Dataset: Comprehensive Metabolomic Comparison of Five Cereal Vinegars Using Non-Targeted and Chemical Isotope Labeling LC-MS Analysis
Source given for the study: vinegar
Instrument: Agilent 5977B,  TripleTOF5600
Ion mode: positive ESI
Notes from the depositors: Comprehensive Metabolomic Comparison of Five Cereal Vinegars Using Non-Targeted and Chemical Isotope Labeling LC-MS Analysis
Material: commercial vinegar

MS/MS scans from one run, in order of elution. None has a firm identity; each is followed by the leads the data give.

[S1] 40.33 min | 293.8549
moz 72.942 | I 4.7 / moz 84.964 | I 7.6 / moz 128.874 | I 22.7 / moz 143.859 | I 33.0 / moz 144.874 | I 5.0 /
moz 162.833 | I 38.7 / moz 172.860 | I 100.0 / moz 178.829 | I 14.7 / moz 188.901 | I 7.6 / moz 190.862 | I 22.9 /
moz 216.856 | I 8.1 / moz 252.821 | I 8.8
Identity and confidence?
Likely inorganic or metal-containing ion. Estimated probability 0.80.

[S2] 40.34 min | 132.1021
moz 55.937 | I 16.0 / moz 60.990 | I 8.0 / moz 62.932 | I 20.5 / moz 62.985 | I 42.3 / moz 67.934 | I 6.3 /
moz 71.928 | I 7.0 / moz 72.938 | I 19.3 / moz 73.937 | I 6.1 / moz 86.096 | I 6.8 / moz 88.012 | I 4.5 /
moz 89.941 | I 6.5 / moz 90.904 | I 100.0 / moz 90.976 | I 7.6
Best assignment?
Composition C6H14NO2+; not identified further. Some main peaks are unassigned, so the spectrum may be mixed.

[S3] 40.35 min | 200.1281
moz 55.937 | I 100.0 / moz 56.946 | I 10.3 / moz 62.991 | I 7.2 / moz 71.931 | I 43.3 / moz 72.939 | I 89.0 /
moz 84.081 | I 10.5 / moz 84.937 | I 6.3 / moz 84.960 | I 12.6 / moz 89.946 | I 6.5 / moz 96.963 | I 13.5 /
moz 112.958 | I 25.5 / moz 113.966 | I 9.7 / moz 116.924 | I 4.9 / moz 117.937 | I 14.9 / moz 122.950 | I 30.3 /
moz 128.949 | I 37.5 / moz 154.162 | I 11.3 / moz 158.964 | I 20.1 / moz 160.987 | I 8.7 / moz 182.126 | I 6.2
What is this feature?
Composition C10H18NO3+; not identified further. Another ion of the same compound would help confirm this. Some main peaks are unassigned, so the spectrum may be mixed.

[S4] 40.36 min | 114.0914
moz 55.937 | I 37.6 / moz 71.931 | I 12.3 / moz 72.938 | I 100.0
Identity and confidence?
Composition C6H12NO+; not identified further. Another ion of the same compound would help confirm this. Some main peaks are unassigned, so the spectrum may be mixed.

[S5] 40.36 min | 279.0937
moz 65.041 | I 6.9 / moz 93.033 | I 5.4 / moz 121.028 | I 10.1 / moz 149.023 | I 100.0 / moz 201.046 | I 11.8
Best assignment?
Composition C18H16OP+; not identified further. Some main peaks are unassigned, so the spectrum may be mixed.

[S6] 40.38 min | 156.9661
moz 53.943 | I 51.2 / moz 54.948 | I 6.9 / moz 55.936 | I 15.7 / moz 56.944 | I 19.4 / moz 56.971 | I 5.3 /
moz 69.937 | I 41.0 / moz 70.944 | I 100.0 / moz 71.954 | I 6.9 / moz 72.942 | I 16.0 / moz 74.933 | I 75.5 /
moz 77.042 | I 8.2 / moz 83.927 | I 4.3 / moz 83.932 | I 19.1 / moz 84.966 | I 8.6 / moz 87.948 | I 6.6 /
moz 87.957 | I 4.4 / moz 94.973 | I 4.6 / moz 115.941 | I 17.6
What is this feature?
Likely inorganic or metal-containing ion. Estimated probability 0.80.

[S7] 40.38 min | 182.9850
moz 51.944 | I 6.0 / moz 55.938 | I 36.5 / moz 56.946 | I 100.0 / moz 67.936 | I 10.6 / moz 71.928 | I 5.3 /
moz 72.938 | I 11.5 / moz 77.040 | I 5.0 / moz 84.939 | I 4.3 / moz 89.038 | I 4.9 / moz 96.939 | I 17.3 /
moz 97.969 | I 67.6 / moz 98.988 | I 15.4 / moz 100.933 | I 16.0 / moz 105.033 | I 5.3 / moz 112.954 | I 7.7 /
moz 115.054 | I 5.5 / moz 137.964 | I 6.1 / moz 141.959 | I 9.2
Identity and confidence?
Likely inorganic or metal-containing ion. A better scan would help confirm this. Estimated probability 0.78.

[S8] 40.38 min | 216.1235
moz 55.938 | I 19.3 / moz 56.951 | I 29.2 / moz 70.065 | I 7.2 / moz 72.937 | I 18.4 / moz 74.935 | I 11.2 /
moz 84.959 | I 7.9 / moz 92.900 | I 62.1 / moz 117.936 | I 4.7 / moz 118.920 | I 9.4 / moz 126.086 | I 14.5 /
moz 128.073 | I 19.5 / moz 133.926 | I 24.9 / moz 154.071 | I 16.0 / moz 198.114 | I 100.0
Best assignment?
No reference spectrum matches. No formula scored well. Losses from the precursor: H2O to 198.114. Low-mass fragments fit 70.065 C4H8N+.

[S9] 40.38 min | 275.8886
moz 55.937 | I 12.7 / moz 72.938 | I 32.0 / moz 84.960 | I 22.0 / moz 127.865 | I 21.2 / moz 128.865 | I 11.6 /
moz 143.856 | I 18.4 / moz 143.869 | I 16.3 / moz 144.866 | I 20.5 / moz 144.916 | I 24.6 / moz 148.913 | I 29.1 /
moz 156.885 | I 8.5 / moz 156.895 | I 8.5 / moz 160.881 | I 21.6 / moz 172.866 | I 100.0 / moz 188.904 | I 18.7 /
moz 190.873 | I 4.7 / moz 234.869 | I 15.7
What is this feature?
Likely inorganic or metal-containing ion. A better scan would help confirm this. Estimated probability 0.77.

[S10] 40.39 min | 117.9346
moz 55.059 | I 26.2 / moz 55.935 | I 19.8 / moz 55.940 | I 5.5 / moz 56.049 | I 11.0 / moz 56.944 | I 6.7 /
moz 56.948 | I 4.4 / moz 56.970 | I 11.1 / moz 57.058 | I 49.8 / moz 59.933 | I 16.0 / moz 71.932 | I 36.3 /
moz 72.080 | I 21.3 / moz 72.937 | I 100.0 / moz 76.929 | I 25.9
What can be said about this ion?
Likely inorganic or metal-containing ion. Estimated probability 0.80.

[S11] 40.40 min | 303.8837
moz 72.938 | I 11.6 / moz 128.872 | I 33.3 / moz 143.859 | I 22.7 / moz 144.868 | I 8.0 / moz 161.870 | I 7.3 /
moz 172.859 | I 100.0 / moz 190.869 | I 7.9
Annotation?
Likely inorganic or metal-containing ion. Estimated probability 0.80.

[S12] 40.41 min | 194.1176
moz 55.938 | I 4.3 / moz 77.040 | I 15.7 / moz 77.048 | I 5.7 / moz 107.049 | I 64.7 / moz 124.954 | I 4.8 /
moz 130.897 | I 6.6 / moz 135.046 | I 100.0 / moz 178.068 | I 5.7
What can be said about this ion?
Composition C11H16NO2+; not identified further. A better scan would help confirm this.

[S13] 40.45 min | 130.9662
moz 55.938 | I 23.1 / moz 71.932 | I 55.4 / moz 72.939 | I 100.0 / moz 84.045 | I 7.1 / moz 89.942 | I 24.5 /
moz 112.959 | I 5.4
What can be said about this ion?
Likely inorganic or metal-containing ion. Estimated probability 0.80.

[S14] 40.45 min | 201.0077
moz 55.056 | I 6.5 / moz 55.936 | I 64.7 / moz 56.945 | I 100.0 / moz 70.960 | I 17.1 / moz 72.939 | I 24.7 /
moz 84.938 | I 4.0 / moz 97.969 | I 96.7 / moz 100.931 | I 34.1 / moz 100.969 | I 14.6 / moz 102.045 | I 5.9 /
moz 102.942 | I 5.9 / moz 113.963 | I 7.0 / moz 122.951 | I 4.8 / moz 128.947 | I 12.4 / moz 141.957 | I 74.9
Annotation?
Likely inorganic or metal-containing ion. Estimated probability 0.80.

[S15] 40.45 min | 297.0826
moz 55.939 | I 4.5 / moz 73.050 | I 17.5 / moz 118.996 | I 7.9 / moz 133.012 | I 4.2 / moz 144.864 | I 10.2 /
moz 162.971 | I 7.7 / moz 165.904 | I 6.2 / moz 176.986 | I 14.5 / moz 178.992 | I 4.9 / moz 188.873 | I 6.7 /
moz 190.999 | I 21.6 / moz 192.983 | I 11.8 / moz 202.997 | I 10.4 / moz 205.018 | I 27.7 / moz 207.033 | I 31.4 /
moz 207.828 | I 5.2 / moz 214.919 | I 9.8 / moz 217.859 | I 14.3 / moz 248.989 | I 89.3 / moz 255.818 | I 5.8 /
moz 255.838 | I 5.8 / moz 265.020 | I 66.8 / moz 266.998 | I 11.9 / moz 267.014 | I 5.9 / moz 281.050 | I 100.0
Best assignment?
Likely siloxane background ion. Estimated probability 0.95.

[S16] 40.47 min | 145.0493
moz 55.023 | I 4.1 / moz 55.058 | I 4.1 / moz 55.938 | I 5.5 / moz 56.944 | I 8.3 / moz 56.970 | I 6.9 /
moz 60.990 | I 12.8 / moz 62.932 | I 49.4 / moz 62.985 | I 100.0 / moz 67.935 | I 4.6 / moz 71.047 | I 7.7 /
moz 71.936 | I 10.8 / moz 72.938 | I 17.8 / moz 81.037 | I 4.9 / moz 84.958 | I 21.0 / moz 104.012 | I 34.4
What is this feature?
Composition C6H9O4+; not identified further. Some main peaks are unassigned, so the spectrum may be mixed.

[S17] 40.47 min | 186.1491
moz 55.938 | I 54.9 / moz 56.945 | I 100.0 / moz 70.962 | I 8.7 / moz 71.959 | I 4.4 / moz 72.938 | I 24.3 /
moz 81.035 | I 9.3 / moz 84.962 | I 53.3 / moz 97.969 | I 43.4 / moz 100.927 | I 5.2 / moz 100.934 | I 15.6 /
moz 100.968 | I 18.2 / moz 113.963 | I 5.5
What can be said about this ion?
Composition C10H20NO2+; not identified further. Some main peaks are unassigned, so the spectrum may be mixed.

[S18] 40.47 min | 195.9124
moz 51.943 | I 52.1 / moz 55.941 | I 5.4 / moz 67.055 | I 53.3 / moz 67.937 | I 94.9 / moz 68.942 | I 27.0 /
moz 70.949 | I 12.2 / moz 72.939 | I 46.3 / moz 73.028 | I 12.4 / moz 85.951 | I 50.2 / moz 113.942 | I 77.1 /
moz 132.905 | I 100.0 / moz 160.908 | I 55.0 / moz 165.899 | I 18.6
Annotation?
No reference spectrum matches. No formula scored well.

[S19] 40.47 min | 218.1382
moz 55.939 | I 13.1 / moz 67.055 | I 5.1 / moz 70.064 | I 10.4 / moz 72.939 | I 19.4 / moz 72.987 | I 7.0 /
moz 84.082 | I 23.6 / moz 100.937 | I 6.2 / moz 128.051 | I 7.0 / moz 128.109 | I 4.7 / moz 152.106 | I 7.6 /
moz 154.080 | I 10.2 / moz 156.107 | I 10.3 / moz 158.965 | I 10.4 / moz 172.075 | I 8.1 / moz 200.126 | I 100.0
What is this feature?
Main product ions: 84.082 C5H10N+, 67.055 C5H7+. Tentative composition C10H20NO4+.
